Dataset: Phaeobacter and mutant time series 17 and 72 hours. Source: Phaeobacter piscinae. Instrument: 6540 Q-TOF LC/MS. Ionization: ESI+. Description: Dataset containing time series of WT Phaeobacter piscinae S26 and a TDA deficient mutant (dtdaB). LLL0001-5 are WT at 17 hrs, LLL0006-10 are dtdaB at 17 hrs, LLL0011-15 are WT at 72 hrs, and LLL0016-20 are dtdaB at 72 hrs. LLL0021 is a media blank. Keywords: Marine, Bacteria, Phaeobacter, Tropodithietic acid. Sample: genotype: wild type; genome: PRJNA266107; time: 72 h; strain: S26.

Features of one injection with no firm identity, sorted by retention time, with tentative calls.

dict(spectrumId="S1", chargeState="1+", rtS=463, precursorMz=716.6354, mz=np.array([716.636, 699.606, 682.604, 681.803, 681.602, 415.339, 341.307]), int=np.array([1072, 241, 679, 284, 10000, 897, 1025]), assignment=["C42H86NO7+ (precursor)", "", "", "", "C42H81O6+ loss of H2O + NH3", "C24H47O5+", ""])
Result: Tentatively CCCCCCCCCCCCCCCCCC(=O)OCC(O)COCC(CO)OC(=O)CCCCCCCCCCCCCCCCC or a related isomer (C42H82O7, [M+NH4]+).
Candidates for C42H82O7 [M+NH4]+, with the chance of each: CCCCCCCCCCCCCCCCCC(=O)OCC(O)COCC(O)COC(=O)CCCCCCCCCCCCCCCCC, p=0.12 | CCCCCCCCCCCCCCCCCC(=O)OCC(COCC(O)CO)OC(=O)CCCCCCCCCCCCCCCCC, p=0.07 | CCCCCCCCCCCCCCCCCC(=O)OC(CO)COCC(CO)OC(=O)CCCCCCCCCCCCCCCCC, p=0.06 | CCCCCCCCCCCCCCCCCC(=O)OCC(O)COCC(CO)OC(=O)CCCCCCCCCCCCCCCCC, p=0.04 | CCCCCCCCCCCCCCCCCC(=O)OCC(COC(=O)CCCCCCCCCCCCCCCCC)OCC(O)CO (in silico), p=0.03 | other, p=0.68

dict(spectrumId="S2", chargeState="1+", rtS=463, precursorMz=716.6354, mz=np.array([682.607, 681.601, 607.568, 415.340, 397.331, 341.306, 267.267, 137.128, 97.101, 85.100, 57.031, 43.053]), int=np.array([1116, 10000, 364, 1772, 247, 2515, 469, 273, 296, 450, 445, 490]), assignment=["", "C42H81O6+ loss of H2O + NH3", "", "C24H47O5+", "", "C21H41O3+", "C18H35O+", "", "", "C6H13+", "", ""])
Result: Tentatively CCCCCCCCCCCCCCCCCC(=O)OCC(O)COCC(CO)OC(=O)CCCCCCCCCCCCCCCCC or a related isomer (C42H82O7, [M+NH4]+).
Candidates for C42H82O7 [M+NH4]+, with the chance of each: CCCCCCCCCCCCCCCCCC(=O)OCC(O)COCC(O)COC(=O)CCCCCCCCCCCCCCCCC, p=0.12 | CCCCCCCCCCCCCCCCCC(=O)OCC(COCC(O)CO)OC(=O)CCCCCCCCCCCCCCCCC, p=0.07 | CCCCCCCCCCCCCCCCCC(=O)OC(CO)COCC(CO)OC(=O)CCCCCCCCCCCCCCCCC, p=0.06 | CCCCCCCCCCCCCCCCCC(=O)OCC(O)COCC(CO)OC(=O)CCCCCCCCCCCCCCCCC, p=0.04 | CCCCCCCCCCCCCCCCCC(=O)OCC(COC(=O)CCCCCCCCCCCCCCCCC)OCC(O)CO (in silico), p=0.03 | other, p=0.68

dict(spectrumId="S3", chargeState="1+", rtS=496, precursorMz=480.5479, mz=np.array([480.550, 478.765, 434.459, 380.423, 186.225, 69.069, 43.053]), int=np.array([10000, 55, 65, 1091, 108, 105, 120]), assignment=["C33H70N+ (precursor)", "", "", "C26H54N+ loss of C7H16", "", "C5H9+", "C3H7+"])
Result: Best ion formula, uncertain: C33H70N+.
Candidates for C33H70N [M]+, with the chance of each: dodecyl(triheptyl)azanium, CCCCCCCCCCCC[N+](CCCCCCC)(CCCCCCC)CCCCCCC, p=0.15 | other, p=0.85

dict(spectrumId="S4", chargeState="1+", rtS=500, precursorMz=480.5479, mz=np.array([480.551, 398.982, 380.656, 380.423, 240.265, 228.268, 130.159]), int=np.array([10000, 63, 71, 1038, 161, 317, 113]), assignment=["C33H70N+ (precursor)", "", "", "C26H54N+ loss of C7H16", "", "C15H34N+", "C8H20N+"])
Result: Best ion formula, uncertain: C33H70N+.
Candidates for C33H70N [M]+, with the chance of each: dodecyl-ethyl-methyl-(2-methylheptadecan-2-yl)azanium, CCCCCCCCCCCCCCCC(C)(C)[N+](C)(CC)CCCCCCCCCCCC, p=0.05 | dodecyl(triheptyl)azanium, CCCCCCCCCCCC[N+](CCCCCCC)(CCCCCCC)CCCCCCC, p=0.04 | didecyl-heptyl-hexylazanium, CCCCCCCCCC[N+](CCCCCC)(CCCCCCC)CCCCCCCCCC, p=0.04 | other, p=0.87

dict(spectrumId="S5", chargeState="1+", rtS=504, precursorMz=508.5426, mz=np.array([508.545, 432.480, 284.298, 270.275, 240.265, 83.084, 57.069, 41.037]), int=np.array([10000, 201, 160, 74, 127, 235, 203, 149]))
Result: Best ion formula, uncertain: C34H70NO+.

dict(spectrumId="S6", chargeState="1+", rtS=504, precursorMz=508.5426, mz=np.array([508.547, 294.316, 284.293, 270.312, 256.301, 256.262, 121.100, 102.090, 101.071, 98.097, 95.083, 85.100, 84.080, 83.086, 71.085, 70.064, 69.070, 58.063, 57.069, 55.054, 46.028, 43.053]), int=np.array([1760, 539, 2037, 687, 564, 1682, 651, 368, 533, 630, 398, 1357, 1155, 430, 4717, 575, 1478, 348, 10000, 1155, 3979, 2905]), assignment=["C34H70NO+ (precursor)", "C20H40N+", "C18H38NO+", "", "C17H38N+", "C16H34NO+", "", "", "", "C6H12N+", "", "C6H13+", "C5H10N+", "C6H11+", "C5H11+", "C4H8N+", "C5H9+", "", "C4H9+", "C4H7+", "CH4NO+", "C3H7+"])
Result: Likely formula C34H69NO ([M+H]+, ion C34H70NO+).

dict(spectrumId="S7", chargeState="1+", rtS=506, precursorMz=508.5426, mz=np.array([508.545, 284.294, 180.172, 95.085, 83.084, 71.085, 67.054, 60.045, 57.069, 43.053]), int=np.array([10000, 152, 71, 96, 89, 128, 90, 110, 171, 106]), assignment=["C34H70NO+ (precursor)", "C18H38NO+", "", "C7H11+", "C6H11+", "C5H11+", "C5H7+", "C2H6NO+", "C4H9+", "C3H7+"])
Result: Best ion formula, uncertain: C34H70NO+.
Candidates for C34H69NO [M+H]+, with the chance of each: N-hexadecyloctadecanamide, CCCCCCCCCCCCCCCCCC(=O)NCCCCCCCCCCCCCCCC, p=0.14 | tetratriacontanamide, CCCCCCCCCCCCCCCCCCCCCCCCCCCCCCCCCC(N)=O, p=0.05 | other, p=0.81

dict(spectrumId="S8", chargeState="1+", rtS=508, precursorMz=508.5426, mz=np.array([508.544, 285.296, 284.295, 270.280, 256.262, 97.101, 95.085, 85.100, 84.080, 83.085, 82.064, 81.070, 71.085, 69.070, 60.044, 57.070, 55.054, 46.028, 44.057, 43.053, 43.017, 41.038]), int=np.array([3462, 429, 3359, 303, 872, 621, 1194, 953, 2291, 576, 540, 616, 5059, 1619, 386, 10000, 2391, 4500, 319, 6128, 851, 679]), assignment=["C34H70NO+ (precursor)", "", "C18H38NO+", "", "C16H34NO+", "C7H13+", "C7H11+", "C6H13+", "C5H10N+", "C6H11+", "", "C6H9+", "C5H11+", "C5H9+", "", "C4H9+", "C4H7+", "CH4NO+", "", "C3H7+", "C2H3O+", "C3H5+"])
Result: Likely formula C34H69NO ([M+H]+, ion C34H70NO+).

dict(spectrumId="S9", chargeState="1+", rtS=510, precursorMz=508.5426, mz=np.array([508.545, 284.294, 256.301, 256.263, 242.284, 98.095, 97.101, 96.080, 85.100, 85.063, 84.080, 83.084, 71.086, 70.064, 69.069, 67.054, 57.069, 56.049, 55.054, 46.028, 43.053, 41.038]), int=np.array([3093, 2489, 379, 1868, 492, 945, 927, 290, 1703, 492, 1323, 593, 2263, 493, 407, 407, 10000, 547, 871, 3625, 3860, 1117]), assignment=["C34H70NO+ (precursor)", "C18H38NO+", "", "C16H34NO+", "C16H36N+", "C6H12N+", "C7H13+", "", "C6H13+", "", "C5H10N+", "C6H11+", "C5H11+", "C4H8N+", "C5H9+", "C5H7+", "C4H9+", "C3H6N+", "C4H7+", "CH4NO+", "C3H7+", "C3H5+"])
Result: Likely formula C34H69NO ([M+H]+, ion C34H70NO+).

dict(spectrumId="S10", chargeState="1+", rtS=512, precursorMz=508.5426, mz=np.array([508.542, 284.293, 266.284, 256.263, 198.222, 97.101, 95.085, 85.100, 84.080, 83.085, 71.085, 70.065, 69.069, 60.044, 58.074, 57.069, 56.049, 55.054, 46.028, 44.048, 43.053, 41.037]), int=np.array([1897, 2881, 269, 917, 524, 656, 1196, 1801, 960, 1792, 2942, 1175, 721, 914, 353, 10000, 500, 1816, 5044, 445, 5981, 502]), assignment=["C34H70NO+ (precursor)", "C18H38NO+", "", "C16H34NO+", "C13H28N+", "C7H13+", "C7H11+", "C6H13+", "C5H10N+", "C6H11+", "C5H11+", "C4H8N+", "C5H9+", "C2H6NO+", "", "C4H9+", "C3H6N+", "C4H7+", "CH4NO+", "", "C3H7+", ""])
Result: Likely formula C34H69NO ([M+H]+, ion C34H70NO+).

dict(spectrumId="S11", chargeState="1+", rtS=514, precursorMz=508.5426, mz=np.array([508.543, 490.536, 284.295, 266.284, 256.266, 200.201, 109.101, 97.101, 95.082, 85.101, 84.080, 83.085, 71.086, 70.064, 69.070, 67.054, 60.044, 57.070, 55.054, 46.028, 43.053, 41.038]), int=np.array([3384, 318, 3076, 297, 891, 360, 425, 238, 350, 1661, 675, 894, 4719, 878, 1622, 696, 522, 10000, 1209, 3647, 5674, 254]), assignment=["C34H70NO+ (precursor)", "", "C18H38NO+", "", "", "", "C8H13+", "", "", "C6H13+", "C5H10N+", "C6H11+", "C5H11+", "C4H8N+", "C5H9+", "C5H7+", "C2H6NO+", "C4H9+", "C4H7+", "CH4NO+", "C3H7+", ""])
Result: Likely formula C34H69NO ([M+H]+, ion C34H70NO+).

dict(spectrumId="S12", chargeState="1+", rtS=516, precursorMz=508.5426, mz=np.array([508.543, 382.400, 298.309, 285.296, 284.293, 256.262, 123.116, 98.098, 96.081, 95.085, 85.100, 84.080, 83.084, 71.085, 70.064, 69.069, 67.054, 57.069, 55.054, 46.028, 44.049, 43.053]), int=np.array([1980, 344, 286, 305, 1783, 1477, 390, 304, 303, 537, 1312, 1182, 406, 2382, 843, 1699, 307, 10000, 980, 4565, 435, 7402]), assignment=["C34H70NO+ (precursor)", "", "", "", "C18H38NO+", "C16H34NO+", "", "", "", "C7H11+", "C6H13+", "C5H10N+", "", "C5H11+", "C4H8N+", "C5H9+", "", "C4H9+", "C4H7+", "CH4NO+", "C2H6N+", "C3H7+"])
Result: Likely formula C34H69NO ([M+H]+, ion C34H70NO+).

dict(spectrumId="S13", chargeState="1+", rtS=518, precursorMz=508.5426, mz=np.array([508.546, 308.331, 284.294, 270.316, 266.283, 256.263, 172.168, 138.129, 98.097, 97.101, 88.075, 85.100, 84.080, 83.085, 81.068, 71.085, 70.064, 60.045, 57.070, 55.054, 46.028, 43.053]), int=np.array([3623, 370, 2581, 1251, 439, 2164, 725, 1083, 975, 1257, 870, 1974, 2000, 1046, 590, 2939, 806, 492, 10000, 3086, 3689, 6353]), assignment=["C34H70NO+ (precursor)", "", "C18H38NO+", "C18H40N+", "C18H36N+", "C16H34NO+", "", "", "C6H12N+", "C7H13+", "C4H10NO+", "C6H13+", "C5H10N+", "C6H11+", "", "C5H11+", "C4H8N+", "C2H6NO+", "C4H9+", "C4H7+", "CH4NO+", "C3H7+"])
Result: Likely formula C34H69NO ([M+H]+, ion C34H70NO+).

dict(spectrumId="S14", chargeState="1+", rtS=520, precursorMz=508.5426, mz=np.array([508.541, 298.307, 285.301, 284.293, 268.301, 266.284, 256.301, 256.262, 242.284, 152.143, 88.075, 85.100, 83.084, 71.084, 70.064, 69.070, 67.054, 57.069, 55.053, 46.028, 43.053, 41.038]), int=np.array([3047, 307, 281, 1975, 368, 419, 230, 312, 784, 292, 754, 1803, 277, 4424, 1395, 1066, 312, 10000, 1743, 2332, 3069, 660]), assignment=["C34H70NO+ (precursor)", "", "", "C18H38NO+", "", "C18H36N+", "", "", "C16H36N+", "", "C4H10NO+", "C6H13+", "", "C5H11+", "C4H8N+", "C5H9+", "", "C4H9+", "C4H7+", "CH4NO+", "C3H7+", "C3H5+"])
Result: Likely formula C34H69NO ([M+H]+, ion C34H70NO+).

dict(spectrumId="S15", chargeState="1+", rtS=524, precursorMz=508.5426, mz=np.array([508.547, 284.295, 281.304, 256.263, 240.268, 126.126, 97.098, 95.085, 85.100, 83.084, 81.068, 71.086, 70.064, 69.070, 60.045, 57.070, 55.054, 46.028, 43.053, 41.038]), int=np.array([4707, 1409, 428, 1558, 265, 217, 346, 1129, 2228, 884, 540, 4248, 851, 2910, 573, 10000, 1316, 2322, 5034, 528]), assignment=["C34H70NO+ (precursor)", "C18H38NO+", "", "C16H34NO+", "", "", "", "C7H11+", "C6H13+", "C6H11+", "", "C5H11+", "C4H8N+", "C5H9+", "C2H6NO+", "C4H9+", "C4H7+", "CH4NO+", "C3H7+", "C3H5+"])
Result: Likely formula C34H69NO ([M+H]+, ion C34H70NO+).
